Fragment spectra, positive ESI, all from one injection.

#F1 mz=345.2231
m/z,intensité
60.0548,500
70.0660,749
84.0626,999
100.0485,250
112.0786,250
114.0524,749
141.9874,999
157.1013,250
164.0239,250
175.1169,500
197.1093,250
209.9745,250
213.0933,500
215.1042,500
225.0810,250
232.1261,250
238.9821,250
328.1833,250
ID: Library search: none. No formula scored well. Fragments with one fitting formula: 157.1013 C12H13+, 70.0660 C4H8N+. Often a marker: 70.0660 (proline immonium); isomers are possible. The spectrum may be mixed. Observed at 5.9 min.

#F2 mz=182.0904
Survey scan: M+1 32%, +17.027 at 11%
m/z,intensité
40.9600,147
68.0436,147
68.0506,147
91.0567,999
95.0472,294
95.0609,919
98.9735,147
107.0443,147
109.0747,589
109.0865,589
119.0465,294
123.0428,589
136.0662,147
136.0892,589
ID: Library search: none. No formula scored well. Fragments with one fitting formula: 68.0506 C4H6N+. Observed at 6.0 min.

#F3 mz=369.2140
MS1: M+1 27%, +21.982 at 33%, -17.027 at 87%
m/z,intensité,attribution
70.0636,190,C4H8N+
72.0775,95,
116.0662,190,
127.0859,285,C6H11N2O+
128.9397,95,
155.0806,999,C7H11N2O2+
157.0995,95,C12H13+
164.0239,95,
213.1240,190,C10H17N2O3+
226.1532,190,C11H20N3O2+
228.0464,95,
254.1480,285,C12H20N3O3+
254.1637,190,C16H20N3+
351.2045,95,C17H27N4O4+ loss of H2O
369.2187,95,
ID: Best ion formula, uncertain: C17H29N4O5+. Estimated probability 0.54. Observed at 5.9 min.

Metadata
Organism: Homo sapiens
Mass spectrometer: ABI Sciex 6600 TripleTOF
Sample metadata: strain: PLC/PRF/5 (PLC) hepatocellular carcinoma cell line; material: Cultured cells; genotype: circLARP2 knockout; chromatography: HILIC; ACQUITY UPLC BEH Amide (100 x 2.1mm,1.7um)
Project: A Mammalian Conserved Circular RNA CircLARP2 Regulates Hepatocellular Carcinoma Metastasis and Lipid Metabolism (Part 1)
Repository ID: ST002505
